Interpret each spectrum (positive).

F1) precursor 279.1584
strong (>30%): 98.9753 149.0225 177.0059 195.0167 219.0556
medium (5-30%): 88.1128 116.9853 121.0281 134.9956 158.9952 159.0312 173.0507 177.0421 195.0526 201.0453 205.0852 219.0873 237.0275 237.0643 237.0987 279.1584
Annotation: Composition C16H23O4+; not identified further. May be an in-source fragment. Some main peaks are unassigned, so the spectrum may be mixed. Observed at 3.5 min.

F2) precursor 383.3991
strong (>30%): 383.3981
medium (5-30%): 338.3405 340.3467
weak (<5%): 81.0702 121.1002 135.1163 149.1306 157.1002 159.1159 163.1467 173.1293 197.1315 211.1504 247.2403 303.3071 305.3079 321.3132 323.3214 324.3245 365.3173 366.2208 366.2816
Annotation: Tentatively N-[3-(dimethylamino)propyl]nonadecanamide, CCCCCCCCCCCCCCCCCCC(=O)NCCCN(C)C or a related isomer (C24H50N2O, [M+H]+). (p = 0.50). Observed at 4.6 min.
Possible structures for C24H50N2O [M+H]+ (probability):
- N-[3-(dimethylamino)propyl]nonadecanamide, CCCCCCCCCCCCCCCCCCC(=O)NCCCN(C)C, p=0.19
- N-[4-(dimethylamino)butyl]octadecanamide, CCCCCCCCCCCCCCCCCC(=O)NCCCCN(C)C, p=0.07
- N-[2-(dimethylamino)ethyl]icosanamide, CCCCCCCCCCCCCCCCCCCC(=O)NCCN(C)C, p=0.04
- none of these, p=0.70
Assigned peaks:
- 81.0702: C6H9+
- 121.1002: C9H13+
- 135.1163: C10H15+
- 149.1306: C11H17+
- 163.1467: C12H19+
- 338.3405: C22H44NO+ (loss of C2H7N)
- 383.3981: C24H51N2O+ precursor

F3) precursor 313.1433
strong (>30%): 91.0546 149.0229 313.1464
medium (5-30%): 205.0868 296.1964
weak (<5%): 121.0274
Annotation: Likely Benzyl butyl phthalate, CCCCOC(=O)c1ccccc1C(=O)OCc1ccccc1 or a close isomer (C19H20O4, [M+H]+). Class: Benzene and substituted derivatives. (p = 0.79). Observed at 4.8 min.
Possible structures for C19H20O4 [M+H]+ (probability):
- Benzyl butyl phthalate, CCCCOC(=O)c1ccccc1C(=O)OCc1ccccc1, p=0.44
- none of these, p=0.56
Assigned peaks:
- 91.0546: C7H7+
- 121.0274: C7H5O2+ (loss of C12H16O2)
- 149.0229: C8H5O3+ (loss of C11H16O)
- 205.0868: C12H13O3+ (loss of C7H8O)

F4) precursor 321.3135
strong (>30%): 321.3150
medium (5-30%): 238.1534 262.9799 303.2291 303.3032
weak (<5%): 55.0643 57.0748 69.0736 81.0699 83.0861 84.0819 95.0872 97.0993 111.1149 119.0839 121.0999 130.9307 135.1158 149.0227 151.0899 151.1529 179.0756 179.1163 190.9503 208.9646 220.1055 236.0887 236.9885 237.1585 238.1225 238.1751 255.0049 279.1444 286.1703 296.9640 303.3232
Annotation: Losses from the precursor: H2O to 303.3032. By mass alone: 84.0819 C5H10N+, 83.0861 C6H11+, 81.0699 C6H9+. Possible markers: 84.0819 (lysine or pipecolate immonium). No formula scored well. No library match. Observed at 4.7 min.

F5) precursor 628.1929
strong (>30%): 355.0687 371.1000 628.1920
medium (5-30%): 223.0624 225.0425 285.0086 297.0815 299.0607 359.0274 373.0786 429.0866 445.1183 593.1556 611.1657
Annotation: Reads as siloxane background ion. (p = 0.95). Observed at 4.0 min.

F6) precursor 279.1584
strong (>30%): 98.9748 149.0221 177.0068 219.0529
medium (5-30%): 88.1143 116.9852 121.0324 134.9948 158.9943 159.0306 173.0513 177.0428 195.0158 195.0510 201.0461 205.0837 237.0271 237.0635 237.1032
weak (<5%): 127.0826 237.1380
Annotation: Likely formula C16H22O4 ([M+H]+, ion C16H23O4+). Some main peaks are unassigned, so the spectrum may be mixed. Observed at 4.8 min.

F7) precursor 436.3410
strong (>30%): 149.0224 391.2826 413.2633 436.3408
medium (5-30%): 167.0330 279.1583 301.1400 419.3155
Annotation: Likely formula C26H42O4 ([M+NH4]+, ion C26H46NO4+). Class: Benzene and substituted derivatives. This scan alone may not settle the call. (p = 0.88). Observed at 4.8 min.
Assigned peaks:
- 149.0224: C8H5O3+
- 167.0330: C8H7O4+
- 279.1583: C16H23O4+ (loss of C10H23N)
- 391.2826: C24H39O4+ (loss of C2H7N)
- 419.3155: C26H43O4+ (loss of NH3)
- 436.3408: C26H46NO4+ precursor

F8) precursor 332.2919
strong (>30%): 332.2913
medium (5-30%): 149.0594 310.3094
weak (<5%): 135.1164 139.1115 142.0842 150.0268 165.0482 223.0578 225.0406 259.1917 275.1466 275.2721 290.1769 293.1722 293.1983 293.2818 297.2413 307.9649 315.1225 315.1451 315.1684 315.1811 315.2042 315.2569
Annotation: Best ion formula, uncertain: C20H39NNaO+. Observed at 3.7 min.

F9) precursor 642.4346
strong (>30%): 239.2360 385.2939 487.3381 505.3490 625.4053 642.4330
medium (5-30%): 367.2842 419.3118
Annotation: Losses from the precursor: NH3 to 625.4053. Candidate ion formulas, none certain: C38H60NO7+ (90% of fragment height). Assuming C38H60NO7+: fragments: 625.4053 C38H57O7+, 505.3490 C30H49O6+, 487.3381 C30H47O5+, 419.3118 C26H43O4+, 385.2939 C22H41O5+, 367.2842 C22H39O4+, 239.2360 C16H31O+. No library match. Observed at 4.7 min.

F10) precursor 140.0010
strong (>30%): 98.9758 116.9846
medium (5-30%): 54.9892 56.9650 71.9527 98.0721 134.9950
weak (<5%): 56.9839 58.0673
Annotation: Reads as inorganic or metal-containing ion. (p = 0.80). Observed at 3.5 min.

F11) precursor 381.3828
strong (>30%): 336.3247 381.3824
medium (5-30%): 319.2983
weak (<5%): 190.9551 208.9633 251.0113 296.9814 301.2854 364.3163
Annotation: Composition C24H49N2O+; not identified further. This scan alone may not settle the call. (p = 0.95). Observed at 3.9 min.
Assigned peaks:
- 336.3247: C22H42NO+ (loss of C2H7N)
- 381.3824: C24H49N2O+ precursor

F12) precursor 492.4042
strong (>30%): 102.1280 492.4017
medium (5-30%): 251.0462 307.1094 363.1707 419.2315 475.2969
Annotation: Best ion formula, uncertain: C30H54NO4+. This scan alone may not settle the call. (p = 0.78). Observed at 3.8 min.
Assigned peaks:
- 102.1280: C6H16N+
- 492.4017: C30H54NO4+ precursor

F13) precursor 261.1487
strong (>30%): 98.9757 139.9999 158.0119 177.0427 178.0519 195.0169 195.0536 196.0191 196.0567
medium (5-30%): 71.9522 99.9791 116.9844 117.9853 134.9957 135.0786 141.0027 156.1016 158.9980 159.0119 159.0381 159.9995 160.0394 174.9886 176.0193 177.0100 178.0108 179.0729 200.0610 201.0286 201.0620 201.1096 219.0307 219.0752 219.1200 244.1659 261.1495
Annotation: Composition C16H21O3+; not identified further. Another ion of the same compound would help confirm this. Some main peaks are unassigned, so the spectrum may be mixed. Observed at 3.8 min.

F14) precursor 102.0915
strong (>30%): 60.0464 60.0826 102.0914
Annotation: Best ion formula, uncertain: C5H12NO+. Observed at 4.5 min.

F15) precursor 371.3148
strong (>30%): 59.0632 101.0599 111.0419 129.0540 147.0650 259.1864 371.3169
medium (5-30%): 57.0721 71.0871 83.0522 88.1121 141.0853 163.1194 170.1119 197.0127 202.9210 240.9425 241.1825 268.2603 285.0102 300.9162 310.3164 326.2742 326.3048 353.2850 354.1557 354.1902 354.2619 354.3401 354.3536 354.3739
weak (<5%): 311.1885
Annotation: Composition C22H43O4+; not identified further. This scan alone may not settle the call. Observed at 3.6 min.

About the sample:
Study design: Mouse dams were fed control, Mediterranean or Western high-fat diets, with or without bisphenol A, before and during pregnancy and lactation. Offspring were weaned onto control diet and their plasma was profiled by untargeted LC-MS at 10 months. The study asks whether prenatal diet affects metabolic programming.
Sample metadata: material: lipid standards; run type: standard
Title: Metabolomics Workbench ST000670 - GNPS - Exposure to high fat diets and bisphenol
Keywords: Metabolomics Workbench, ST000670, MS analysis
